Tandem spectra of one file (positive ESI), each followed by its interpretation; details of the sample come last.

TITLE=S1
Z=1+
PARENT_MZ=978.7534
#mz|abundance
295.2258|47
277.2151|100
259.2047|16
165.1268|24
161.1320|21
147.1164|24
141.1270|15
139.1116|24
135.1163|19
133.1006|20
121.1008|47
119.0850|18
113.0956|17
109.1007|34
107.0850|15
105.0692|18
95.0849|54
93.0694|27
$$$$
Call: Likely formula C57H100O11 ([M+NH4]+, ion C57H104NO11+). Class: Glycerolipids. Elutes at 49.3 min.
Fragment ions: m/z 93.0694 C7H9+ | m/z 95.0849 C7H11+ | m/z 105.0692 C8H9+ | m/z 107.0850 C8H11+ | m/z 109.1007 C8H13+ | m/z 113.0956 C7H13O+ | m/z 119.0850 C9H11+ | m/z 121.1008 C9H13+ | m/z 133.1006 C10H13+ | m/z 135.1163 C10H15+ | m/z 139.1116 C9H15O+ | m/z 141.1270 C9H17O+ | m/z 147.1164 C11H15+ | m/z 161.1320 C12H17+ | m/z 165.1268 C11H17O+ | m/z 259.2047 C18H27O+ | m/z 277.2151 C18H29O2+ | m/z 295.2258 C18H31O3+

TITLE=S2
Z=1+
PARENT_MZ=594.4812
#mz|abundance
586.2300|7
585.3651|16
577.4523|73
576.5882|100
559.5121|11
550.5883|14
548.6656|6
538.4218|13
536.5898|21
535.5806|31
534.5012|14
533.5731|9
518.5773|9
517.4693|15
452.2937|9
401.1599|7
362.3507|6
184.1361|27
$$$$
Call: Composition C32H69NO6P+; not identified further. This scan alone may not settle the call. Elutes at 49.5 min.

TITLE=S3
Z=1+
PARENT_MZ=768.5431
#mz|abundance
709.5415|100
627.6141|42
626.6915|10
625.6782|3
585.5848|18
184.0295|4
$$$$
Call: Ion formula probably C41H80NNaO8P+. This scan alone may not settle the call. Elutes at 54.0 min.

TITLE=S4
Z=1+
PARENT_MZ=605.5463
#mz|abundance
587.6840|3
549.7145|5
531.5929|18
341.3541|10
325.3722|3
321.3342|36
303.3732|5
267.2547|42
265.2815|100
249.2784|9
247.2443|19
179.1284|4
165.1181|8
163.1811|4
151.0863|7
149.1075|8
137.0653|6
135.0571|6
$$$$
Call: Ion formula probably C39H73O4+. Elutes at 53.7 min.

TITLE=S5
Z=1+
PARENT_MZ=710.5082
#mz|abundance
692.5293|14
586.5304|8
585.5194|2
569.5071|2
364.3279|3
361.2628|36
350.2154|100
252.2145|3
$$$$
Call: Ion formula probably C40H73NO7P+. Elutes at 53.9 min.

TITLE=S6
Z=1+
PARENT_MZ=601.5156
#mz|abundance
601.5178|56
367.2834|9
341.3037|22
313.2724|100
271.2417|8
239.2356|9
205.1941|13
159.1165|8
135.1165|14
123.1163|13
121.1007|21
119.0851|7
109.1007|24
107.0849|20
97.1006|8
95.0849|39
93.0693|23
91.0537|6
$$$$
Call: Ion formula probably C39H69O4+. Elutes at 49.1 min.
Fragment ions: m/z 91.0537 C7H7+ | m/z 93.0693 C7H9+ | m/z 95.0849 C7H11+ | m/z 97.1006 C7H13+ | m/z 107.0849 C8H11+ | m/z 109.1007 C8H13+ | m/z 119.0851 C9H11+ | m/z 121.1007 C9H13+ | m/z 123.1163 C9H15+ | m/z 135.1165 C10H15+ | m/z 159.1165 C12H15+ | m/z 205.1941 C15H25+ | m/z 239.2356 C16H31O+ | m/z 271.2417 C20H31+ | m/z 313.2724 C19H37O3+ | m/z 341.3037 C21H41O3+ | m/z 367.2834 C22H39O4+ | m/z 601.5178 C39H69O4+ precursor

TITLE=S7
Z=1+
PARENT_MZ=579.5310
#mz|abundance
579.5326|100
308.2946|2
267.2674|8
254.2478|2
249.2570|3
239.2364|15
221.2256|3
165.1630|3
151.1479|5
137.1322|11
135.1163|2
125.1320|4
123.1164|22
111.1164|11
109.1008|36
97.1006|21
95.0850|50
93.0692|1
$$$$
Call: Ion formula probably C37H71O4+. Elutes at 52.5 min.
Fragment ions: m/z 95.0850 C7H11+ | m/z 97.1006 C7H13+ | m/z 109.1008 C8H13+ | m/z 111.1164 C8H15+ | m/z 123.1164 C9H15+ | m/z 125.1320 C9H17+ | m/z 137.1322 C10H17+ | m/z 151.1479 C11H19+ | m/z 165.1630 C12H21+ | m/z 221.2256 C16H29+ | m/z 239.2364 C16H31O+ | m/z 249.2570 C18H33+ | m/z 267.2674 C18H35O+ | m/z 579.5326 C37H71O4+ precursor

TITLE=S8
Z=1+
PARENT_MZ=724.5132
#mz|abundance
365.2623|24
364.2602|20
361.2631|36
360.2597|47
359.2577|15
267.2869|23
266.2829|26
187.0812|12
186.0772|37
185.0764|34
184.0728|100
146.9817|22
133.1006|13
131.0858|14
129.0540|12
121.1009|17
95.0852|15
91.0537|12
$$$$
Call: Composition C41H73NO7P+; not identified further. The selected precursor is its M+2 isotope peak. Elutes at 53.4 min.

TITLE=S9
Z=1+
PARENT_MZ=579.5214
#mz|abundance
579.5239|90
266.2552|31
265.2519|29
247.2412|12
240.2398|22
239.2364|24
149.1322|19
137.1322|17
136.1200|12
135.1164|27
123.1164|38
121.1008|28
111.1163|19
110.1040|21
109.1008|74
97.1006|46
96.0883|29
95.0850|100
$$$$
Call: Formula candidates: C39H67N2O+ 0.14. Small ions: 149.1322 C11H17+, 137.1322 C10H17+, 135.1164 C10H15+, 123.1164 C9H15+, 121.1008 C9H13+, 111.1163 C8H15+, 109.1008 C8H13+, 97.1006 C7H13+, 95.0850 C7H11+. Elutes at 50.2 min.

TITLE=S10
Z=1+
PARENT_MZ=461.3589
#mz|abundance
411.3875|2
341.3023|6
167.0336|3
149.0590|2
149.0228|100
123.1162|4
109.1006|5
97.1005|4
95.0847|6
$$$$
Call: Tentatively 1-O-decyl 2-O-(9-methyldecyl) benzene-1,2-dicarboxylate, CCCCCCCCCCOC(=O)c1ccccc1C(=O)OCCCCCCCCC(C)C or a related isomer (C29H48O4, [M+H]+). Elutes at 51.5 min.
Structure candidates for C29H48O4 [M+H]+, most likely first: 1-O-decyl 2-O-undecyl benzene-1,2-dicarboxylate, CCCCCCCCCCCOC(=O)c1ccccc1C(=O)OCCCCCCCCCC, p=0.25 | CCCCCCCCCCCCCCOC(=O)c1ccccc1C(=O)OC(C(C)C)C(C)C, p=0.04 | 2-O-heptan-2-yl 1-O-tetradecyl benzene-1,2-dicarboxylate, CCCCCCCCCCCCCCOC(=O)c1ccccc1C(=O)OC(C)CCCCC, p=0.03 | 1-O-decyl 2-O-(9-methyldecyl) benzene-1,2-dicarboxylate, CCCCCCCCCCOC(=O)c1ccccc1C(=O)OCCCCCCCCC(C)C, p=0.03 | other, p=0.65
Fragment ions: m/z 95.0847 C7H11+ | m/z 109.1006 C8H13+ | m/z 123.1162 C9H15+ | m/z 149.0228 C8H5O3+ | m/z 341.3023 C21H41O3+

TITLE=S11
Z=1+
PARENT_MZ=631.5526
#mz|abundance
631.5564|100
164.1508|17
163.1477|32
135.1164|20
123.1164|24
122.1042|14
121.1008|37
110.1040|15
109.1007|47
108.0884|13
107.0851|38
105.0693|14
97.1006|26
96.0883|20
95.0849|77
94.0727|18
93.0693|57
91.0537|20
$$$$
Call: Small ions: 163.1477 C12H19+, 135.1164 C10H15+, 123.1164 C9H15+, 121.1008 C9H13+, 109.1007 C8H13+, 107.0851 C8H11+, 105.0693 C8H9+, 97.1006 C7H13+, 95.0849 C7H11+, 93.0693 C7H9+, 91.0537 C7H7+. Commonly read as 91.0537 (benzyl or tropylium), though other structures fit. Elutes at 51.9 min.

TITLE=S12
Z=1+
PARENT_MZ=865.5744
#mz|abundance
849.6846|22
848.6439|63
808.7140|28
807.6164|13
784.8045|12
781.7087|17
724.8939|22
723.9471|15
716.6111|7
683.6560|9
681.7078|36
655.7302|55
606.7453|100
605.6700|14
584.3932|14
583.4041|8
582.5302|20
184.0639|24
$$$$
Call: Ion formula probably C45H86O13P+. This ion alone may not settle the call. Much of the strong signal is not assigned to this ion. Elutes at 53.0 min.

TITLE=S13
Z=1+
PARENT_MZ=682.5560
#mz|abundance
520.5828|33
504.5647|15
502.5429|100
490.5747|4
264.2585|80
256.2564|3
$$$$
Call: Reads as inorganic or metal-containing ion. Elutes at 52.5 min.

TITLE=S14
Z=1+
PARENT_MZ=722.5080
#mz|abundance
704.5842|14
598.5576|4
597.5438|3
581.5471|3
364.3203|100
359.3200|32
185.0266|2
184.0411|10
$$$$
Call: Composition C41H73NO7P+; not identified further. This scan alone may not settle the call. Elutes at 53.3 min.
Fragment ions: m/z 364.3203 C23H42NO2+

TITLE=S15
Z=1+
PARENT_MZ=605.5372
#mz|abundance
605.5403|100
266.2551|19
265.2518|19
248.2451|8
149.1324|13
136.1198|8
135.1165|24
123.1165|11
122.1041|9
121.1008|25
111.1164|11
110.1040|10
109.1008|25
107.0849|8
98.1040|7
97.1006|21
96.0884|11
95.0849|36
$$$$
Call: Formula candidates: C41H69N2O+ 0.13. Small ions: 149.1324 C11H17+, 135.1165 C10H15+, 123.1165 C9H15+, 121.1008 C9H13+, 111.1164 C8H15+, 109.1008 C8H13+, 107.0849 C8H11+, 97.1006 C7H13+, 95.0849 C7H11+. Elutes at 49.9 min.

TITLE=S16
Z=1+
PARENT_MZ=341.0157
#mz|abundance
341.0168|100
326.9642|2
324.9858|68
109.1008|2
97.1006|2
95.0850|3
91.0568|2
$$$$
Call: Formula candidates: C14H14ClN2O2S2+ 0.36; C10H15O9P2+ 0.25; C10H13O11S+ 0.11. Elutes at 50.7 min.

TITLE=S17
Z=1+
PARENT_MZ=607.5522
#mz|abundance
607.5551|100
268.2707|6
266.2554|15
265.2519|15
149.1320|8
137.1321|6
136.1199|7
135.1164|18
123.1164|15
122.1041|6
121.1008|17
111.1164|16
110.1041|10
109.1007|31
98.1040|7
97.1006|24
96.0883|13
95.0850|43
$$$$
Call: Formula candidates: C41H71N2O+ 0.34. Small ions: 149.1320 C11H17+, 137.1321 C10H17+, 135.1164 C10H15+, 123.1164 C9H15+, 121.1008 C9H13+, 111.1164 C8H15+, 109.1007 C8H13+, 97.1006 C7H13+, 95.0850 C7H11+. Elutes at 53.0 min.

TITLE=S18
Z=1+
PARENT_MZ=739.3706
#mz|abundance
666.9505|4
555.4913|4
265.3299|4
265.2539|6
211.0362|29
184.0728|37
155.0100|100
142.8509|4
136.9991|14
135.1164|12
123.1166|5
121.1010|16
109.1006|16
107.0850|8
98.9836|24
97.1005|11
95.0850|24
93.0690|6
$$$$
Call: Small ions: 135.1164 C10H15+, 121.1010 C9H13+, 109.1006 C8H13+, 107.0850 C8H11+, 97.1005 C7H13+, 95.0850 C7H11+, 93.0690 C7H9+. Elutes at 49.5 min.

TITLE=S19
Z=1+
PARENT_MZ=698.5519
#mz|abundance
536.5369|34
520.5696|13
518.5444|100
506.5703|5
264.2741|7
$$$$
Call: Reads as inorganic or metal-containing ion. Elutes at 51.2 min.

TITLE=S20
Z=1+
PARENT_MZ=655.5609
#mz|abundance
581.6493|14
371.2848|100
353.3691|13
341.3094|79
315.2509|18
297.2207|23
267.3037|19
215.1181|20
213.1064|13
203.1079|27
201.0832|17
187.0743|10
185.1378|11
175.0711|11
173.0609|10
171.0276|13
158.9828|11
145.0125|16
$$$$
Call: Composition C43H75O4+; not identified further. This scan alone may not settle the call. Elutes at 52.9 min.

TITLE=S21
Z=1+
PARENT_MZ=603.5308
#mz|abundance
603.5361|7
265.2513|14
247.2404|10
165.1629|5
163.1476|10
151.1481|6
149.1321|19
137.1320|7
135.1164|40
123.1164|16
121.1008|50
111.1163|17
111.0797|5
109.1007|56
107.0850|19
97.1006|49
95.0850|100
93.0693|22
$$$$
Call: Likely formula C39H72O5 ([M+H-H2O]+, ion C39H71O4+). Class: Glycerolipids. Elutes at 49.4 min.
Fragment ions: m/z 93.0693 C7H9+ | m/z 95.0850 C7H11+ | m/z 97.1006 C7H13+ | m/z 107.0850 C8H11+ | m/z 109.1007 C8H13+ | m/z 111.0797 C7H11O+ | m/z 111.1163 C8H15+ | m/z 121.1008 C9H13+ | m/z 123.1164 C9H15+ | m/z 135.1164 C10H15+ | m/z 137.1320 C10H17+ | m/z 149.1321 C11H17+ | m/z 151.1481 C11H19+ | m/z 163.1476 C12H19+ | m/z 165.1629 C12H21+ | m/z 247.2404 C18H31+ | m/z 265.2513 C18H33O+ | m/z 603.5361 C39H71O4+ precursor

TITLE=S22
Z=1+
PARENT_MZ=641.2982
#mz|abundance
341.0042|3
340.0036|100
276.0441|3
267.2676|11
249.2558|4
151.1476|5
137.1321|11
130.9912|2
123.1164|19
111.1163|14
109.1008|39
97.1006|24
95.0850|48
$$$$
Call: Small ions: 151.1476 C11H19+, 137.1321 C10H17+, 123.1164 C9H15+, 111.1163 C8H15+, 109.1008 C8H13+, 97.1006 C7H13+, 95.0850 C7H11+. Elutes at 53.1 min.

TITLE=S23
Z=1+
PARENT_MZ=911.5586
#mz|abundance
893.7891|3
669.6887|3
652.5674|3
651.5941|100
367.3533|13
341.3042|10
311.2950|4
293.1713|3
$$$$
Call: A weak lead: PI 40:6, C49H83O13P, [M+H]+. Elutes at 49.7 min.
Fragment ions: m/z 341.3042 C21H41O3+

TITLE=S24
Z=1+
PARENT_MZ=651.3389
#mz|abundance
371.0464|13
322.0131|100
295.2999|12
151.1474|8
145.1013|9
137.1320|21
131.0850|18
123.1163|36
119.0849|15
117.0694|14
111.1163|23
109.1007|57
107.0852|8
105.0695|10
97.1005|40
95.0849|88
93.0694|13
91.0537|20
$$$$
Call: Formula candidates: C40H47N2O6+ 0.11. Small ions: 151.1474 C11H19+, 145.1013 C11H13+, 137.1320 C10H17+, 131.0850 C10H11+, 123.1163 C9H15+, 119.0849 C9H11+, 117.0694 C9H9+, 111.1163 C8H15+, 109.1007 C8H13+, 107.0852 C8H11+, 105.0695 C8H9+, 97.1005 C7H13+, 95.0849 C7H11+, 93.0694 C7H9+, 91.0537 C7H7+. Commonly read as 91.0537 (benzyl or tropylium), though other structures fit. Elutes at 51.8 min.

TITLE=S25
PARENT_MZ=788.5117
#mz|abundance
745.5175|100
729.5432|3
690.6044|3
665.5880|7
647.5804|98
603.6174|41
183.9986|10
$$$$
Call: Ion formula probably C43H76NNaO8P+. This scan alone may not settle the call. Much of the strong signal is not assigned to this ion. Elutes at 54.2 min.

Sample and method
Source: Homo sapiens
MS platform: LTQ Orbitrap Velos
Method: lipidomics, positive mode
Treatment: MERS-CoV delta35 mutant infection
Time: 0 hours
Material: Calu-3 2B4 cells
Dataset: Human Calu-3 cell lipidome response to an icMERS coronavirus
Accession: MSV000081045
